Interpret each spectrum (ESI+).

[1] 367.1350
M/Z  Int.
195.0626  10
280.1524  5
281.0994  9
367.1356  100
Composition C16H24NaO8+; not identified further. This scan alone may not settle the call. RT 8.0 min.
Peaks:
- m/z 195.0626 C8H12NaO4+ loss of C8H12O4
- m/z 281.0994 C12H18NaO6+ loss of C4H6O2
- m/z 367.1356 C16H24NaO8+ (precursor)

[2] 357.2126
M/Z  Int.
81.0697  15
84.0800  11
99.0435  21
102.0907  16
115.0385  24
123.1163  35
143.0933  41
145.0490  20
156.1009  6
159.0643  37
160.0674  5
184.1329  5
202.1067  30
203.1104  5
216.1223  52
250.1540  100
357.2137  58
Tentative formulas, best first: C16H29N4O5+ (94% of fragment height). Top candidate: [M+H]+ of C16H28N4O5. Under C16H29N4O5+: peaks explained: 250.1540 C13H20N3O2+, 216.1223 C10H18NO4+, 202.1067 C9H16NO4+, 184.1329 C10H18NO2+, 159.0643 C7H11O4+, 156.1009 C8H14NO2+, 145.0490 C6H9O4+, 143.0933 C5H11N4O+, 123.1163 C9H15+, 115.0385 C5H7O3+, 102.0907 C5H12NO+, 99.0435 C5H7O2+, 84.0800 C5H10N+, 81.0697 C6H9+. RT 5.7 min.

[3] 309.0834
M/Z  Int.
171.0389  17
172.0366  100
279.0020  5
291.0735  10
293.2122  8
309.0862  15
Tentative formulas, best first: C15H14N2NaO4+ (77% of fragment height). Mass differences fit H2O to 291.0735. Small ions: 171.0389 C6H7N2O4+. RT 7.8 min.

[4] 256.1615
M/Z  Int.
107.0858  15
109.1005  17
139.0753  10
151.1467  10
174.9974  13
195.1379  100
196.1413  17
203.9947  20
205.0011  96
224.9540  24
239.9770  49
No annotation. RT 8.0 min.

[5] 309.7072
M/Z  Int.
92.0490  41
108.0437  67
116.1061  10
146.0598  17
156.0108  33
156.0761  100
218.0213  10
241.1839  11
Small ions: 92.0490 C6H6N+. RT 6.2 min.

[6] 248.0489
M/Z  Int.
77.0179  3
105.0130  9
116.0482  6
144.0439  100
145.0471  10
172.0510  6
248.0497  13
Tentative formulas, best first: C11H10N3O2S+ (65% of fragment height). RT 6.3 min.

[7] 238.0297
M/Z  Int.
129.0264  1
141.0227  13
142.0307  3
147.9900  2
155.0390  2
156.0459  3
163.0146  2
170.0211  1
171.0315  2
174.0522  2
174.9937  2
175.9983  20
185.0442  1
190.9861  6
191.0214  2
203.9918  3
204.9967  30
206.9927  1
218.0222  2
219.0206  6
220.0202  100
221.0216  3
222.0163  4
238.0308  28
Probably not a sample metabolite as such: iron adduct ion, FeC5H16N3O2S+. RT 4.4 min.

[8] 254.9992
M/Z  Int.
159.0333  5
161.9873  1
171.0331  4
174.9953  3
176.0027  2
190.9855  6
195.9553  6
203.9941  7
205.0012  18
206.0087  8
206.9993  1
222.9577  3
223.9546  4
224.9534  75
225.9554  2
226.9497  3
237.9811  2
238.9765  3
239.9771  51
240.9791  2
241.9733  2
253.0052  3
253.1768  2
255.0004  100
Reads as inorganic or metal-containing ion. RT 7.6 min.

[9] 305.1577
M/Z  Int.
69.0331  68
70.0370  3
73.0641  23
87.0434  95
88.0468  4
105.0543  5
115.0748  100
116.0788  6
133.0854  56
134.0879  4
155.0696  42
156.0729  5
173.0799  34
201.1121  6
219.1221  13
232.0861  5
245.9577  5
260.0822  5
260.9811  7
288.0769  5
[M+H]+ of C14H24O7; best candidate, uncertain: CCOC(=O)CC(C)OC(=O)CC(C)OC(=O)CC(C)O. RT 7.0 min.
Chance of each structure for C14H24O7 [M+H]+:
- CCOC(=O)CC(C)OC(=O)CC(C)OC(=O)CC(C)O, p=0.64
- something else, p=0.36
Peaks:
- m/z 69.0331 C4H5O+
- m/z 73.0641 C4H9O+
- m/z 87.0434 C4H7O2+
- m/z 105.0543 C4H9O3+
- m/z 115.0748 C6H11O2+ loss of C8H14O5
- m/z 133.0854 C6H13O3+ loss of C8H12O4
- m/z 155.0696 C8H11O3+ loss of C6H14O4
- m/z 173.0799 C8H13O4+ loss of C6H12O3
- m/z 201.1121 C10H17O4+ loss of C4H8O3
- m/z 219.1221 C10H19O5+ loss of C4H6O2

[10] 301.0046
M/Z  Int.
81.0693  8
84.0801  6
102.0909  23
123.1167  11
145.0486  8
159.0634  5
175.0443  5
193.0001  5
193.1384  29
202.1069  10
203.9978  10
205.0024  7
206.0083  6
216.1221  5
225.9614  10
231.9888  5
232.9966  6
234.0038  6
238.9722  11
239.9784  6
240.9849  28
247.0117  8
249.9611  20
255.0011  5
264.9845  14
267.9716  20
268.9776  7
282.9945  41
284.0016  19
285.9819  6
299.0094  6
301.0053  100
Mass differences fit H2O to 282.9945, 2 H2O to 264.9845, C2H4O2 to 240.9849. Small ions: 84.0801 C5H10N+, 81.0693 C6H9+. RT 4.8 min.

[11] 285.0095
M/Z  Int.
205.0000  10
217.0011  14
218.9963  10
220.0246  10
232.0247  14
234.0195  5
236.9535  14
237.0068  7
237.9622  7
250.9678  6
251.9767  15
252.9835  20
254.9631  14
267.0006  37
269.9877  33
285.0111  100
Mass differences fit H2O to 267.0006, CH4O to 252.9835, CH4S to 237.0068. RT 5.7 min.

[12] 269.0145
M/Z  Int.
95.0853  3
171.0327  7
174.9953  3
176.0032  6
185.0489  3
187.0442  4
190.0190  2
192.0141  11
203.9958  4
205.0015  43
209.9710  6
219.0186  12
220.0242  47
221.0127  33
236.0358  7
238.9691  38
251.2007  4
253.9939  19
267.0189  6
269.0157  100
Mass differences fit CH4S to 221.0127. RT 7.2 min.

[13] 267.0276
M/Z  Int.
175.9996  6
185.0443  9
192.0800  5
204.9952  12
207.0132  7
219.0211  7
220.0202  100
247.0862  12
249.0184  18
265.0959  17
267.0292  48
Tentative formulas, best first: C8H12O8P+ (41% of fragment height). Mass differences fit H2O to 249.0184. RT 5.8 min.

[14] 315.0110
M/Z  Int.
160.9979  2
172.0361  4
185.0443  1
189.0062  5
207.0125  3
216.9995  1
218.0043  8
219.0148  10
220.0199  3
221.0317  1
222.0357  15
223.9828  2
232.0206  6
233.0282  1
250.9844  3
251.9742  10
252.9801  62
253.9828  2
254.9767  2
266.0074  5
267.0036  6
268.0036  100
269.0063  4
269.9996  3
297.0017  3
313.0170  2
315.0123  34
Tentative formulas, best first: C10H11F2KN2O3P+ (91% of fragment height). RT 6.9 min.

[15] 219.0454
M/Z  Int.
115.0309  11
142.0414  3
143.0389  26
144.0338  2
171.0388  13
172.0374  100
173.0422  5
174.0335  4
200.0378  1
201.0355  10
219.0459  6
Mass differences fit H2O to 201.0355. Small ions: 171.0388 C6H7N2O4+. RT 1.9 min.

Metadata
Organism: Burkholderia cenocepacia
Acquired on: impact II
Genotype: wild type
Strain: J2315
Extract: ethyl acetate
Medium: M9 minimal medium
Method: positive mode, impact II
Dataset: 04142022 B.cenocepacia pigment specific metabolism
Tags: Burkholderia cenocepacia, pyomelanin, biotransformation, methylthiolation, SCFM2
